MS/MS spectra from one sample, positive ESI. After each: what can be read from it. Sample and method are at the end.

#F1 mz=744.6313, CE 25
86.0973 = 3; 184.0742 = 100 C5H15NO4P+; 603.5365 = 5
ID: Ion formula probably C43H87NO6P+. Retention time: 733 s.

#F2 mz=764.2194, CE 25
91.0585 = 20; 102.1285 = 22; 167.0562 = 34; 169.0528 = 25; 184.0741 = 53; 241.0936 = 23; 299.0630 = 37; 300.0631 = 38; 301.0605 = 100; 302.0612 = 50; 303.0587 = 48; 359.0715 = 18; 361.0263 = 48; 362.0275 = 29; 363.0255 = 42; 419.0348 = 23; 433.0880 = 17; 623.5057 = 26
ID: Fragments with one fitting formula: 102.1285 C6H16N+. Retention time: 734 s.

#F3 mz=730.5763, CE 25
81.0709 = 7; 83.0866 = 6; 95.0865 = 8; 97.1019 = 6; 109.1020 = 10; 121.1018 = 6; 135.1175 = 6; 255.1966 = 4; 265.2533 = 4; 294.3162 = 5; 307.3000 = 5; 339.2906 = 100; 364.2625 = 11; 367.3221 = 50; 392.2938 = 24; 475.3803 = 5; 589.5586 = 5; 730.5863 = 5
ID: Composition C41H81NO7P+; not identified further. Retention time: 734 s.

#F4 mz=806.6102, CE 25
81.0709 = 4; 86.0972 = 5 C5H12N+; 91.0551 = 4; 93.0710 = 3; 95.0865 = 5 C7H11+; 105.0706 = 3; 107.0866 = 3; 119.0863 = 3; 121.1019 = 3; 133.1018 = 3; 184.0742 = 100 C5H15NO4P+; 203.1806 = 4; 361.2748 = 22; 387.2914 = 6 C25H39O3+; 392.2929 = 3; 415.3228 = 9 C27H43O3+; 446.3406 = 11; 665.5920 = 5 C45H77O3+
ID: Ion formula probably C47H85NO7P+. Retention time: 734 s.

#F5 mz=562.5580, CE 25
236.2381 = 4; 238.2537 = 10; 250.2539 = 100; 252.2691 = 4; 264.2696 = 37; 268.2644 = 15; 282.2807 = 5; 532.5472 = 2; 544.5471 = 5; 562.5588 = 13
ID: Composition C37H72NO2+; not identified further. Retention time: 734 s.

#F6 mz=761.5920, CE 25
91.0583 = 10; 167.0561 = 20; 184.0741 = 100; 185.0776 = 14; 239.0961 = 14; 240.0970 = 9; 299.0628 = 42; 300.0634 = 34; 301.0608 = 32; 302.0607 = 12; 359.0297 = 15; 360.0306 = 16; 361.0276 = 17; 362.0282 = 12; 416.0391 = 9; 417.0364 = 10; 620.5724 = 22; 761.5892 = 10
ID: Composition C42H83NO8P+; not identified further. What was isolated is the M+1 isotope of that ion. The spectrum may be mixed. Retention time: 737 s.

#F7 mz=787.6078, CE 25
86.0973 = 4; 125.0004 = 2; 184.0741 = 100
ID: Composition C44H85NO8P+; not identified further. What was isolated is the M+1 isotope of that ion. The spectrum may be mixed. Retention time: 737 s.

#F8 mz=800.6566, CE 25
86.0974 = 4; 125.0005 = 2; 184.0741 = 100 C5H15NO4P+; 800.6613 = 6 precursor
ID: Probably PC O-38:2, C46H90NO7P, as [M+H]+. Retention time: 739 s.

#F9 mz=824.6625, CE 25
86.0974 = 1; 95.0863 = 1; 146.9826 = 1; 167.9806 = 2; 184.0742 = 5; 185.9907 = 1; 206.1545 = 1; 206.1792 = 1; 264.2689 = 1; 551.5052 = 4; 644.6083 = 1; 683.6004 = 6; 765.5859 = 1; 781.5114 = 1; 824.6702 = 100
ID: Fragments with one fitting formula: 95.0863 C7H11+, 86.0974 C5H12N+. Retention time: 739 s.

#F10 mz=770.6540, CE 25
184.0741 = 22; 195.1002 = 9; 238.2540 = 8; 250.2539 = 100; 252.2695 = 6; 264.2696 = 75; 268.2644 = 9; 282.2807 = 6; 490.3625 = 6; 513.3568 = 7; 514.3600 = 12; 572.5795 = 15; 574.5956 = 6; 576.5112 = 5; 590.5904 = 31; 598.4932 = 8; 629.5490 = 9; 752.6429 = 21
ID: Composition C45H88NO8+; not identified further. The spectrum may be mixed. Retention time: 740 s.

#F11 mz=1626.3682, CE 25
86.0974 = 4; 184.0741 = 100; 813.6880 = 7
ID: Probably SM 42:2;O2, C47H93N2O6P, as [2M+H]+. Another ion of the same compound would help confirm this. Retention time: 744 s.

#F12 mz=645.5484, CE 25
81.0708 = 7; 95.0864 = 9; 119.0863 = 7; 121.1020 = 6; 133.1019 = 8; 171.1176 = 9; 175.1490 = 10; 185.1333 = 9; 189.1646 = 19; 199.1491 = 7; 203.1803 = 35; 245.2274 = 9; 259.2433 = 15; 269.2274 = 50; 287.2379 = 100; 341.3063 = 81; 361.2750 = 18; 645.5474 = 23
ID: Composition C41H73O5+; not identified further. Retention time: 746 s.

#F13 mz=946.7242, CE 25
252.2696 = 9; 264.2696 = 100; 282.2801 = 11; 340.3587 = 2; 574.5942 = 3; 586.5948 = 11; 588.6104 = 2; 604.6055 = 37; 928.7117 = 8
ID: Composition C52H100NO13+; not identified further. Retention time: 746 s.

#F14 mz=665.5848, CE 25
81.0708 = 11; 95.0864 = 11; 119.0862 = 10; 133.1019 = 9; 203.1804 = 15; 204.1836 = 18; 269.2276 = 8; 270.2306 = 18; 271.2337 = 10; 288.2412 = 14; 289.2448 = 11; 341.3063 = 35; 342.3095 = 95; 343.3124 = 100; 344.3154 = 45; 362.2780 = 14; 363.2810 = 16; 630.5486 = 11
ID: Losses from the precursor: H2O + NH3 to 630.5486. Fragments with one fitting formula: 133.1019 C10H13+, 119.0862 C9H11+, 95.0864 C7H11+, 81.0708 C6H9+. Retention time: 747 s.

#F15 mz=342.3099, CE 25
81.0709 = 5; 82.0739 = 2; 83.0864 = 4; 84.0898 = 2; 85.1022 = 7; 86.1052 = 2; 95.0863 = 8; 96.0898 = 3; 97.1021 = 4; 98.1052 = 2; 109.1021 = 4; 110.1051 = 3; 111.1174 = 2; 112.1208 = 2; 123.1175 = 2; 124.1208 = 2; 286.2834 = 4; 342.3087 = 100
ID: Ion C21H41O3+, likely [M+H]+ of C21H40O3; structure open. What was isolated is the M+1 isotope of that ion. Retention time: 749 s.

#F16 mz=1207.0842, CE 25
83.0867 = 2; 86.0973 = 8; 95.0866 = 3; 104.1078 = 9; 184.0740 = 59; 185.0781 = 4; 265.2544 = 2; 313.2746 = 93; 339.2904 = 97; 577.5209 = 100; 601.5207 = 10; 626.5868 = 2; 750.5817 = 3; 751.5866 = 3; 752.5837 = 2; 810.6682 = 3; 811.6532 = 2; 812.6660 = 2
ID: Fragments with one fitting formula: 104.1078 C5H14NO+, 86.0973 C5H12N+. Retention time: 749 s.

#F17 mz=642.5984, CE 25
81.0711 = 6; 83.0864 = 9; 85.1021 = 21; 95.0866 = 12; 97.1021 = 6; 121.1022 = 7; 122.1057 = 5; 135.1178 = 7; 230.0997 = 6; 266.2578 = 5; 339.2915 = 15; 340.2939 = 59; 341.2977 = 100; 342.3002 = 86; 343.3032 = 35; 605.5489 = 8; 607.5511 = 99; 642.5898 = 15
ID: Ion formula probably C39H78NO5+. What was isolated is the M+2 isotope of that ion. Retention time: 751 s.

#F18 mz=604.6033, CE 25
81.0708 = 80 C6H9+; 83.0864 = 76 C6H11+; 93.0708 = 22 C7H9+; 95.0864 = 100 C7H11+; 96.0897 = 22; 97.1020 = 62 C7H13+; 107.0864 = 20 C8H11+; 109.1020 = 57 C8H13+; 111.1176 = 26 C8H15+; 121.1019 = 60; 122.1052 = 19; 123.1175 = 23 C9H15+; 135.1174 = 57 C10H15+; 136.1208 = 18; 149.1332 = 29 C11H17+; 247.2432 = 21 C18H31+; 265.2533 = 52; 266.2570 = 45
ID: Probably Cer 40:1;O2, C40H79NO3, as [M+H-H2O]+. This scan alone may not settle the call. The spectrum may be mixed. Retention time: 754 s.

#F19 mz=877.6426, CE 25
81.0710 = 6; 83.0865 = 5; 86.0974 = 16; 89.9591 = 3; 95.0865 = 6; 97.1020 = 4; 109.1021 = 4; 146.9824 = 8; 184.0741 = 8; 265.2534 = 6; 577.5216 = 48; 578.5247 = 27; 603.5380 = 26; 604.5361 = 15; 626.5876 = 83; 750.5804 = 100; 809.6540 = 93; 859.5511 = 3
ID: Fragments with one fitting formula: 95.0865 C7H11+, 86.0974 C5H12N+, 81.0710 C6H9+. Retention time: 756 s.

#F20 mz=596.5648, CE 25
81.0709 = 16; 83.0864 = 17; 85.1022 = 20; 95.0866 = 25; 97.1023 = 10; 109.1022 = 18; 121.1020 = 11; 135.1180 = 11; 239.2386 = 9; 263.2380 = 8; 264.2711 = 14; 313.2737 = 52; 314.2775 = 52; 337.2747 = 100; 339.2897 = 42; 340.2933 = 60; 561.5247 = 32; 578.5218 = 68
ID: Ion formula probably C37H74NO4+. Retention time: 756 s.

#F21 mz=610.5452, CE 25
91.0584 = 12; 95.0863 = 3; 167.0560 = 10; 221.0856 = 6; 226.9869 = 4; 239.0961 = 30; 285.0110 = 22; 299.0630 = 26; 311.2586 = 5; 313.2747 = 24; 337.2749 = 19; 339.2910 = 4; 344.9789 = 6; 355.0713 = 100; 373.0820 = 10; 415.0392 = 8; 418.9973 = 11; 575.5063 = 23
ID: Likely siloxane background ion. Retention time: 758 s.

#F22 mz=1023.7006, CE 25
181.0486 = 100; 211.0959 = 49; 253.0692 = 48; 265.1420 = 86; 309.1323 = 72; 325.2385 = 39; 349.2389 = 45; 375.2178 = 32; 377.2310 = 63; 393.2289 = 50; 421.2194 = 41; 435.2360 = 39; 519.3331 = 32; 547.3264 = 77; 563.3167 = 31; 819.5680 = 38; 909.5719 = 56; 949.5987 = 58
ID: Not annotated. Retention time: 760 s.

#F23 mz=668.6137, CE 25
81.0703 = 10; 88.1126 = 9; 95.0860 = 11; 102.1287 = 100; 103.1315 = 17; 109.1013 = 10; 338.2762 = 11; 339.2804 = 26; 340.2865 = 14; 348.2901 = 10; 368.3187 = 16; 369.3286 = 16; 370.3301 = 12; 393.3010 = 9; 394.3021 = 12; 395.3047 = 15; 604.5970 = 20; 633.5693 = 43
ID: Ion formula probably C41H80NO5+. What was isolated is the M+2 isotope of that ion. Retention time: 762 s.

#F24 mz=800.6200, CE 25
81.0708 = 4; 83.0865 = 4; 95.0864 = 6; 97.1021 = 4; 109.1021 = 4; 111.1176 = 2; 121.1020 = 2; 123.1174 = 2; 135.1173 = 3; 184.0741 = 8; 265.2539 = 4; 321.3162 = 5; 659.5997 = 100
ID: Composition C45H87NO8P+; not identified further. Retention time: 763 s.

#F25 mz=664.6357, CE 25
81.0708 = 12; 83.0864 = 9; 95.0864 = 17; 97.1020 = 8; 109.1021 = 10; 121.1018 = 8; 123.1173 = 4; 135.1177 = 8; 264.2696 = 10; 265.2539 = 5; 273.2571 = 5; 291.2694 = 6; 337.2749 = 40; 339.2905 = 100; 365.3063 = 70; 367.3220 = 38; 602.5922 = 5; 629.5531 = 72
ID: Fragments with one fitting formula: 135.1177 C10H15+, 109.1021 C8H13+, 97.1020 C7H13+, 95.0864 C7H11+, 83.0864 C6H11+, 81.0708 C6H9+. The spectrum may be mixed. Retention time: 766 s.

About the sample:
MS platform: Thermo Q Exactive Plus Orbitrap
Study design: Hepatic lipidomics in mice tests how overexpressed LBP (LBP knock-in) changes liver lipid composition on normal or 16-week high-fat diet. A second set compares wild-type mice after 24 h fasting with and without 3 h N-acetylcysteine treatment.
Method: positive mode, reversed phase C18
Run type: pooled QC
Run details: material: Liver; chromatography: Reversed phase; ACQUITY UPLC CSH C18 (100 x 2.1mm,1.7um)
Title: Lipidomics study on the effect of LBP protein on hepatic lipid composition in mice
